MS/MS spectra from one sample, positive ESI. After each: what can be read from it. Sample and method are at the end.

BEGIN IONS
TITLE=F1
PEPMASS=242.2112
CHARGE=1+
81.070 200 C6H9+
83.086 99 C6H11+
85.065 68 C5H9O+
89.963 49
93.070 184 C7H9+
94.073 50
95.085 397 C7H11+
96.088 43
97.101 63 C7H13+
105.070 45 C8H9+
107.085 74 C8H11+
109.101 168 C8H13+
110.104 50
111.080 48 C7H11O+
119.085 76 C9H11+
121.101 172
123.116 62 C9H15+
124.121 51
131.974 174
133.101 66
136.120 48
147.116 54 C11H15+
149.983 51
150.136 54
155.105 44
159.969 391
163.148 54 C12H19+
175.148 77 C13H19+
177.979 199
178.167 44
189.163 44 C14H21+
192.183 59
207.102 57
210.184 286 C13H24NO+
225.185 76 C14H25O2+
242.211 999 C14H28NO2+ (precursor)
END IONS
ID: C14H28NO2+; most likely C14H27NO2 as [M+H]+. No structure assigned. This scan alone may not settle the call. (p = 0.81). Elutes at 9.3 min.
Structure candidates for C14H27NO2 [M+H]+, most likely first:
  methyl (Z)-13-aminotridec-8-enoate, COC(=O)CCCCCCC=CCCCCN 37%
  other 63%

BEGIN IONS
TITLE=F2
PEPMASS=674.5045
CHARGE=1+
97.065 21
99.080 52 C6H11O+
101.096 44 C6H13O+
115.075 130 C6H11O2+
117.091 999 C6H13O2+
157.122 20
175.133 401 C9H19O3+
233.174 126 C12H25O4+
291.216 32
447.346 42
END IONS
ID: [M+NH4]+ of C33H68O12, probably PPG (11), CC(O)COC(C)COC(C)COC(C)COC(C)COC(C)COC(C)COC(C)COC(C)COC(C)COC(C)CO. Likely class: Organooxygen compounds. (p = 0.71). Elutes at 9.5 min.
Structure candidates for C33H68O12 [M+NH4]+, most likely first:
  PPG (11), CC(O)COC(C)COC(C)COC(C)COC(C)COC(C)COC(C)COC(C)COC(C)COC(C)COC(C)CO 71%
  other 29%

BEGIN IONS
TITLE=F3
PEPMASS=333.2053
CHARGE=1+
81.070 160 C6H9+
93.070 147 C7H9+
95.085 222 C7H11+
98.023 112
105.070 114 C8H9+
107.085 236 C8H11+
109.065 108 C7H9O+
109.101 187 C8H13+
119.085 175 C9H11+
121.101 185
131.085 98 C10H11+
133.101 153
135.080 89
135.117 149 C10H15+
136.120 109
145.101 153
147.080 85 C10H11O+
147.117 153 C11H15+
149.096 139 C10H13O+
157.101 112 C12H13+
159.117 128
161.096 86 C11H13O+
171.116 102 C13H15+
173.132 94 C13H17+
175.111 77 C12H15O+
185.132 88 C14H17+
189.126 86 C13H17O+
215.143 125 C15H19O+
216.146 143
231.138 102 C15H19O2+
269.189 281 C19H25O+
273.184 115 C18H25O2+
287.198 319
297.184 220 C20H25O2+
315.191 498
333.204 999 C20H29O4+ (precursor)
END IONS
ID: Composition C20H29O4+; not identified further. (p = 1.00). Elutes at 9.6 min.

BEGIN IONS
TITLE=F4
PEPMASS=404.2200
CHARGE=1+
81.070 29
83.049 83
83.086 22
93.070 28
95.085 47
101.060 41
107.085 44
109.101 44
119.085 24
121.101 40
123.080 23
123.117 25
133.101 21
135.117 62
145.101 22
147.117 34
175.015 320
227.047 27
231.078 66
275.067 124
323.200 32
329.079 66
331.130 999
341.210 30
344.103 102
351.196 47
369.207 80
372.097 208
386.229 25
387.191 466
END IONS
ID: Likely metal adduct ion. (p = 0.57). Elutes at 9.5 min.

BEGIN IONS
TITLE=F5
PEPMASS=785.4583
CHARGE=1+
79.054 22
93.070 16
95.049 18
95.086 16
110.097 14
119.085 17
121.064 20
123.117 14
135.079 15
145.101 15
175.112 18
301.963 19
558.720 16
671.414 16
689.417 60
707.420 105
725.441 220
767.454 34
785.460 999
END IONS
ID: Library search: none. Formula: undetermined. Small ions: 121.064 C8H9O+, 119.085 C9H11+, 110.097 C7H12N+, 95.086 C7H11+, 95.049 C6H7O+, 93.070 C7H9+, 79.054 C6H7+. Elutes at 9.2 min.

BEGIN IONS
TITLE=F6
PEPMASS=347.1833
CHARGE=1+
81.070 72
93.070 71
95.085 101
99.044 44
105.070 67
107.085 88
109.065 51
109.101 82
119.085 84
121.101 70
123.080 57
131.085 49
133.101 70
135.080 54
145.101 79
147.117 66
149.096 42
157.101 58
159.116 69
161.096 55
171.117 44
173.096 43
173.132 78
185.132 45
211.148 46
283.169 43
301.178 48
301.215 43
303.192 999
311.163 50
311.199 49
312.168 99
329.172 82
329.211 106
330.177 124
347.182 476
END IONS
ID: Composition C20H27O5+; not identified further. This scan alone may not settle the call. Elutes at 9.4 min.

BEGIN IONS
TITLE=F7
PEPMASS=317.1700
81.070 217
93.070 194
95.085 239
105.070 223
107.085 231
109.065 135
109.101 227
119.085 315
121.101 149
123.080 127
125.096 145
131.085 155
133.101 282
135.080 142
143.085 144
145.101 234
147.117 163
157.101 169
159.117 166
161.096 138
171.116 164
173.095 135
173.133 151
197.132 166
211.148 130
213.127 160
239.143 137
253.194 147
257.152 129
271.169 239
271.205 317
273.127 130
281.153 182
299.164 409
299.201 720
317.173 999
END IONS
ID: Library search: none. Formula: undetermined. Small ions: 173.133 C13H17+, 157.101 C12H13+, 147.117 C11H15+, 131.085 C10H11+, 125.096 C8H13O+, 119.085 C9H11+, 109.101 C8H13+, 109.065 C7H9O+, 107.085 C8H11+, 105.070 C8H9+, 95.085 C7H11+, 93.070 C7H9+, 81.070 C6H9+. Elutes at 9.2 min.

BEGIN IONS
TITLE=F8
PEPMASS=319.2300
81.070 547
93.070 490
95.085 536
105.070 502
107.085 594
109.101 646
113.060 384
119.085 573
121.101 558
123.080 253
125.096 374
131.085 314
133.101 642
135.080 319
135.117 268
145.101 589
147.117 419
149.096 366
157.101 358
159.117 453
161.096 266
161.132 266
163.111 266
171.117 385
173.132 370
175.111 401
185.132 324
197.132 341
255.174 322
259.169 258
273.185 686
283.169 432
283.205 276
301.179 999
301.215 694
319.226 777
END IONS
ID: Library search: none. Formula: undetermined. Small ions: 119.085 C9H11+, 113.060 C6H9O2+, 109.101 C8H13+, 107.085 C8H11+, 105.070 C8H9+, 95.085 C7H11+, 93.070 C7H9+, 81.070 C6H9+. Elutes at 9.4 min.

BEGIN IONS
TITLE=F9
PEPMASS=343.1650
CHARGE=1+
81.070 44 C6H9+
91.054 21
93.070 30
95.085 59 C7H11+
105.070 30
106.065 26
107.085 38
109.101 51 C8H13+
119.085 33
121.101 43
123.116 33
132.044 999 C8H6NO+
133.101 32
135.117 28
145.101 23
147.117 23
150.055 82 C8H8NO2+
159.117 24
178.086 95 C10H12NO2+
225.102 35
251.081 181
269.092 30
279.173 20
283.169 21
297.122 239 C17H17N2O3+
297.185 29
297.222 60
307.169 30
325.180 86
325.218 178
END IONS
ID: Tentatively CCOC(=O)Nc1ccccc1Cc1ccccc1NC(=O)OCC or a related isomer (C19H22N2O4, [M+H]+). Likely class: Benzene and substituted derivatives. (p = 0.51). Elutes at 9.5 min.
Structure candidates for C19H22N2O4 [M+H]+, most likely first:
  CCOC(=O)Nc1ccccc1Cc1ccccc1NC(=O)OCC 18%
  CCOC(=O)Nc1ccc(Cc2ccc(NC(=O)OCC)cc2)cc1 9%
  other 73%

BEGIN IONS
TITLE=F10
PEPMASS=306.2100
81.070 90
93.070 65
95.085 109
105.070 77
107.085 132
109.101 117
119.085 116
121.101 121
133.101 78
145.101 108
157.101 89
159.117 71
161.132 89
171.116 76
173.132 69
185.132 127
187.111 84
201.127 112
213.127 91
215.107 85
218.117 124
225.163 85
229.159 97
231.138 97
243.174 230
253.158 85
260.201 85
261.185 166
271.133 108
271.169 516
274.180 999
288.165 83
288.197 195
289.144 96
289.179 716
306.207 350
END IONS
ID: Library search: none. Formula: undetermined. Small ions: 105.070 C8H9+, 95.085 C7H11+, 93.070 C7H9+, 81.070 C6H9+. Elutes at 9.2 min.

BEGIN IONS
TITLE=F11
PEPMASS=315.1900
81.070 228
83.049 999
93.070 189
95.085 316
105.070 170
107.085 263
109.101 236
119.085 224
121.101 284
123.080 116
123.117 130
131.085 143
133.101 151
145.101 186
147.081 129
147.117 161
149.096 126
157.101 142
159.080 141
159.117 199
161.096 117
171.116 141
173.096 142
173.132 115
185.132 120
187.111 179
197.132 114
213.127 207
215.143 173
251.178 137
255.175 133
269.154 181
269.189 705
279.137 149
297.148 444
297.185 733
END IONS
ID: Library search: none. Formula: undetermined. Small ions: 173.132 C13H17+, 171.116 C13H15+, 157.101 C12H13+, 149.096 C10H13O+, 147.117 C11H15+, 131.085 C10H11+, 123.117 C9H15+, 119.085 C9H11+, 109.101 C8H13+, 107.085 C8H11+, 105.070 C8H9+, 95.085 C7H11+, 93.070 C7H9+, 83.049 C5H7O+, 81.070 C6H9+. Elutes at 9.6 min.

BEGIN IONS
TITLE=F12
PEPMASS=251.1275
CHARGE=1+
81.070 223 C6H9+
93.070 329 C7H9+
95.049 209 C6H7O+
95.085 224 C7H11+
98.984 999
105.070 234 C8H9+
107.085 314 C8H11+
109.065 675 C7H9O+
109.101 510 C8H13+
111.080 143 C7H11O+
119.085 164 C9H11+
121.101 268
123.080 150
131.085 160 C10H11+
133.101 153
135.080 151
145.101 468
147.116 203 C11H15+
149.096 164 C10H13O+
159.117 136
163.057 269
173.096 604 C12H13O+
173.132 134 C13H17+
177.073 267
179.089 167
187.148 212
191.089 216
191.106 318 C12H15O2+
191.143 187
200.156 324
204.097 154
205.104 356
205.158 521
209.117 276 C12H17O3+
215.143 154
233.154 466
END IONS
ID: Composition C14H19O4+; not identified further. (p = 1.00). Elutes at 9.3 min.

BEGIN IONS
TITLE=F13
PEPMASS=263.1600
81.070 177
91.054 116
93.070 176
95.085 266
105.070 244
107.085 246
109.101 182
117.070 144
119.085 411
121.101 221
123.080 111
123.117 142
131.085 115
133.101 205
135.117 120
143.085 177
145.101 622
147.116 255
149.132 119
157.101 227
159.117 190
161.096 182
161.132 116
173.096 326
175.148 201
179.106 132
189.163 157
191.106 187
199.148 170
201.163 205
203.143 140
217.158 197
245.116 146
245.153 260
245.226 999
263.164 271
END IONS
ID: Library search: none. Formula: undetermined. Small ions: 149.132 C11H17+, 135.117 C10H15+, 123.117 C9H15+, 109.101 C8H13+, 107.085 C8H11+, 95.085 C7H11+, 93.070 C7H9+, 81.070 C6H9+. Elutes at 9.4 min.

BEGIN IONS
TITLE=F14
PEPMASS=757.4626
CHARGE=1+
93.070 11 C7H9+
98.096 14 C6H12N+
105.070 11 C8H9+
112.112 14 C7H14N+
248.200 22 C16H26NO+
643.410 18 C40H55N2O5+
661.419 39 C40H57N2O6+
679.430 109 C40H59N2O7+
697.441 266 C40H61N2O8+
721.437 13
739.452 95 C42H63N2O9+
757.462 999 C42H65N2O10+ (precursor)
END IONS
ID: C42H65N2O10+; most likely C42H64N2O10 as [M+H]+. No structure assigned. (p = 0.74). Elutes at 9.5 min.
Structure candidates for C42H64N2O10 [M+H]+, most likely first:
  CNCCNCC1(O)C2OC(=O)C=C2C2C(CC3(O)C2(C)CCC2C3(O)CC3CC(C(C)C4CCCC4)CCC4C(O)CCC2(C=O)C34OC(C)=O)C1O (in silico) 5%
  CNCCNCC1(O)C2OC(=O)C=C2C2C(CC3(OC(C)=O)C2(C)CCC2C3(O)CC3CC(C(C)C4CCCC4)CCC4C(O)CCC2(C=O)C34O)C1O (in silico) 3%
  CNCCNCC1(O)C2OC(=O)C=C2C2C(CC3(O)C2(C)CCC2C3(O)CC3CC(C(C)C4CCCC4)CCC4C(OC(C)=O)CCC2(C=O)C34O)C1O (in silico) 3%
  other 89%

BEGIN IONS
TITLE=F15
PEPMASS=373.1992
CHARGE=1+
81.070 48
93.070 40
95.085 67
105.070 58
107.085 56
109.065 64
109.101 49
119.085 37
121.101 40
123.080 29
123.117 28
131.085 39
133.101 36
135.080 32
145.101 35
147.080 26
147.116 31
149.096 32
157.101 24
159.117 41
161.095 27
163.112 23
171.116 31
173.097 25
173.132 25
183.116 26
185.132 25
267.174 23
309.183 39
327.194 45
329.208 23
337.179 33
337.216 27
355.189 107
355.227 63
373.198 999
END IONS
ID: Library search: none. Tentative formulas, best first: C22H29O5+ (94% of fragment height). Under C22H29O5+: main product ions: 355.189 C22H27O4+, 337.179 C22H25O3+, 327.194 C21H27O3+, 309.183 C21H25O2+, 267.174 C19H23O+, 185.132 C14H17+, 183.116 C14H15+, 173.132 C13H17+, 173.097 C12H13O+, 171.116 C13H15+, 163.112 C11H15O+, 161.095 C11H13O+, 157.101 C12H13+, 149.096 C10H13O+, 147.116 C11H15+, 147.080 C10H11O+, 131.085 C10H11+, 123.117 C9H15+, 119.085 C9H11+, 109.101 C8H13+, 109.065 C7H9O+, 107.085 C8H11+, 105.070 C8H9+, 95.085 C7H11+, 93.070 C7H9+, 81.070 C6H9+. Neutral losses: H2O to 355.189, 2 H2O to 337.179, CH2O2 to 327.194, CH2O2 + H2O to 309.183. Elutes at 9.2 min.

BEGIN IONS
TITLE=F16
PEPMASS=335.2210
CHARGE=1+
81.070 343 C6H9+
89.060 228
93.070 322 C7H9+
95.085 464 C7H11+
105.070 313 C8H9+
107.085 362 C8H11+
109.065 180 C7H9O+
109.101 467 C8H13+
119.085 469 C9H11+
121.101 399
123.080 220
123.117 269 C9H15+
133.101 319
135.080 285
135.116 173 C10H15+
145.101 302
147.117 319 C11H15+
149.096 188 C10H13O+
159.117 266
161.096 296 C11H13O+
161.132 205 C12H17+
165.091 174 C10H13O2+
171.116 173 C13H15+
173.132 262 C13H17+
175.111 166 C12H15O+
175.148 173 C13H19+
199.147 215 C15H19+
201.163 625 C15H21+
217.158 774 C15H21O+
257.189 231 C18H25O+
271.205 496 C19H27O+
289.215 326 C19H29O2+
299.199 519
317.209 753
318.177 295
335.219 999 C20H31O4+ (precursor)
END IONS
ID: C20H31O4+; most likely C20H30O4 as [M+H]+. No structure assigned. (p = 0.84). Elutes at 9.5 min.
Structure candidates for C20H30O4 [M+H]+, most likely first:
  Agathic acid, C=C1CCC2C(C)(C(=O)O)CCCC2(C)C1CCC(C)=CC(=O)O 7%
  C=CC1(C)CC(O)C2(CCC3C(C)(C(=O)O)CCCC3(C)C2=O)C1 6%
  9,13-Epidioxy-8(14)-abieten-18-oic acid, CC(C)C12C=C3CCC4C(C)(C(=O)O)CCCC4(C)C3(CC1)OO2 4%
  CC(C)C1(O)C=C2C(=O)CC3C(C)(C(=O)O)CCCC3(C)C2CC1 4%
  other 79%
